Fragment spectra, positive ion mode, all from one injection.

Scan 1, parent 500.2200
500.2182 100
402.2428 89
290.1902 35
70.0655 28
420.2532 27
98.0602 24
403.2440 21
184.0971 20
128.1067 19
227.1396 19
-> Mass differences fit HPO3 to 420.2532, H3PO4 to 402.2428. By mass alone: 70.0655 C4H8N+. Possible markers: 70.0655 (proline immonium). Retention time: 46 s.

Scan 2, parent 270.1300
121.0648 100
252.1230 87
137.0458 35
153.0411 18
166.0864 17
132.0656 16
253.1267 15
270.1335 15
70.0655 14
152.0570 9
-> By mass alone: 132.0656 C5H10NO3+, 70.0655 C4H8N+. Retention time: 25 s.

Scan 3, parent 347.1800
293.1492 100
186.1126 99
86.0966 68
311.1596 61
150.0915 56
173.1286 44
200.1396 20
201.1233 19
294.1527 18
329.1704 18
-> Ion C15H27N2O7+, likely [M+H]+ of C15H26N2O7; structure open. Estimated probability 0.73. Retention time: 32 s.
Peaks:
  329.1704 = C15H25N2O6+ loss of H2O
  311.1596 = C15H23N2O5+ loss of 2 H2O
  293.1492 = C15H21N2O4+ loss of 3 H2O
  201.1233 = C9H17N2O3+
  186.1126 = C9H16NO3+
  173.1286 = C8H17N2O2+
  150.0915 = C9H12NO+
  86.0966 = C5H12N+

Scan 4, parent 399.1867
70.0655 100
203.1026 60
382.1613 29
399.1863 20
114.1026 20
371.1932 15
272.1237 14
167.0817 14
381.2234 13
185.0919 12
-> Ion formula probably C17H27N4O7+. Estimated probability 0.69. Retention time: 40 s.
Peaks:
  399.1863 = C17H27N4O7+ precursor
  382.1613 = C17H24N3O7+ loss of NH3
  371.1932 = C16H27N4O6+ loss of CO
  272.1237 = C11H18N3O5+
  203.1026 = C8H15N2O4+
  185.0919 = C8H13N2O3+
  167.0817 = C8H11N2O2+
  114.1026 = C5H12N3+
  70.0655 = C4H8N+

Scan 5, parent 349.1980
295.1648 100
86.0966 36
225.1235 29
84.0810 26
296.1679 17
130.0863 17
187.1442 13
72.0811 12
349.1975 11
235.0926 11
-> Mass differences fit 3 H2O to 295.1648, C6H10O5 to 187.1442. By mass alone: 86.0966 C5H12N+, 84.0810 C5H10N+, 72.0811 C4H10N+. Possible markers: 86.0966 (leucine or isoleucine immonium), 84.0810 (lysine or pipecolate immonium). Formula candidates: C15H29N2O7+ 0.31. Retention time: 27 s.

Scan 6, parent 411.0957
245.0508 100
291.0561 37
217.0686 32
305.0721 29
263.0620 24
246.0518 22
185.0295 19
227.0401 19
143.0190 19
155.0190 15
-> Formula candidates: C16H19N4O7S+ 0.10. Retention time: 18 s.

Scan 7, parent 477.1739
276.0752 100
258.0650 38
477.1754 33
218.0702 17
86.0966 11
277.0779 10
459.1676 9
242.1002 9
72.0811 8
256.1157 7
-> By mass alone: 86.0966 C5H12N+, 72.0811 C4H10N+. Retention time: 37 s.

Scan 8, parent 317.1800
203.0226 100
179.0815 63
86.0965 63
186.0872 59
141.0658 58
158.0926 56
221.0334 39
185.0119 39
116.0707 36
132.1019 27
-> Ion C13H25N4O5+, likely [M+H]+ of C13H24N4O5; structure open. Estimated probability 0.90. Retention time: 47 s.
Peaks:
  186.0872 = C7H12N3O3+
  158.0926 = C6H12N3O2+
  141.0658 = C6H9N2O2+
  132.1019 = C6H14NO2+
  116.0707 = C5H10NO2+
  86.0965 = C5H12N+

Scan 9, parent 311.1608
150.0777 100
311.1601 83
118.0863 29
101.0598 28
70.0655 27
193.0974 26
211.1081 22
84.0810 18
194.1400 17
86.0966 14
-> Ion formula probably C15H23N2O5+. Estimated probability 0.53. Retention time: 38 s.
Peaks:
  311.1601 = C15H23N2O5+ precursor
  211.1081 = C10H15N2O3+
  193.0974 = C10H13N2O2+
  150.0777 = C8H10N2O+•
  118.0863 = C5H12NO2+
  101.0598 = C5H9O2+
  86.0966 = C5H12N+
  84.0810 = C5H10N+
  70.0655 = C4H8N+

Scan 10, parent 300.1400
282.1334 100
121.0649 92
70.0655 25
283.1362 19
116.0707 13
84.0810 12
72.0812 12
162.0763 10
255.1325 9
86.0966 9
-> By mass alone: 116.0707 C5H10NO2+, 86.0966 C5H12N+, 84.0810 C5H10N+, 72.0812 C4H10N+, 70.0655 C4H8N+. Possible markers: 70.0655 (proline immonium). Formula candidates: C12H23NNaO6+ 0.38. Retention time: 24 s.

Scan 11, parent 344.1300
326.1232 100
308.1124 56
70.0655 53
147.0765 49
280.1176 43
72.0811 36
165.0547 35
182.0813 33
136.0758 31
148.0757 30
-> By mass alone: 72.0811 C4H10N+, 70.0655 C4H8N+. Possible markers: 70.0655 (proline immonium). Formula candidates: C13H23NNaO8+ 0.40; C19H22NO3S+ 0.14. Retention time: 23 s.

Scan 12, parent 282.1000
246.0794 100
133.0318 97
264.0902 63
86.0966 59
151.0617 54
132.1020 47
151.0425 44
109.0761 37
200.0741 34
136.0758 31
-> Mass differences fit H2O to 264.0902, 2 H2O to 246.0794. By mass alone: 109.0761 C6H9N2+, 86.0966 C5H12N+. Possible markers: 86.0966 (leucine or isoleucine immonium). Formula candidates: C10H20NO6S+ 0.42. Retention time: 23 s.

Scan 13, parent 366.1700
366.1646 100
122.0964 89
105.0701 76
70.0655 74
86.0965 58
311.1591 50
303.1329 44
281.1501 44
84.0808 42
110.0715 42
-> By mass alone: 122.0964 C8H12N+, 105.0701 C8H9+, 86.0965 C5H12N+, 84.0808 C5H10N+, 70.0655 C4H8N+. Possible markers: 86.0965 (leucine or isoleucine immonium), 84.0808 (lysine or pipecolate immonium), 70.0655 (proline immonium). Formula candidates: C14H28N3O6S+ 0.15. Retention time: 44 s.

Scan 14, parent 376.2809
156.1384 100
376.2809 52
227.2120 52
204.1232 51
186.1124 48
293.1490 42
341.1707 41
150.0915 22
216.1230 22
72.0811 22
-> Formula candidates: C18H38N3O5+ 0.71. Top candidate: [M+H]+ of C18H37N3O5. Assuming C18H38N3O5+: assigned ions: 227.2120 C13H27N2O+, 216.1230 C10H18NO4+, 204.1232 C9H18NO4+, 186.1124 C9H16NO3+, 156.1384 C9H18NO+, 150.0915 C9H12NO+, 72.0811 C4H10N+. Retention time: 44 s.

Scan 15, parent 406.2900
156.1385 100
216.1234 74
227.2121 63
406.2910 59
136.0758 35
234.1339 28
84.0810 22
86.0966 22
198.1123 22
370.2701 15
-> Mass differences fit 2 H2O to 370.2701. By mass alone: 86.0966 C5H12N+, 84.0810 C5H10N+. Possible markers: 86.0966 (leucine or isoleucine immonium), 84.0810 (lysine or pipecolate immonium). Formula candidates: C19H40N3O6+ 0.13. Retention time: 40 s.

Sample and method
Species: Rattus norvegicus
Acquired on: Q Exactive
Preparation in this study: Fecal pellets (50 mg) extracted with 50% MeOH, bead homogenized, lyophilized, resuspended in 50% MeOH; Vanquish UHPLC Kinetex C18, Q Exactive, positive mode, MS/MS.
Material: feces
Dataset: ONR RatStudy
Keywords: Sleep Deprivation
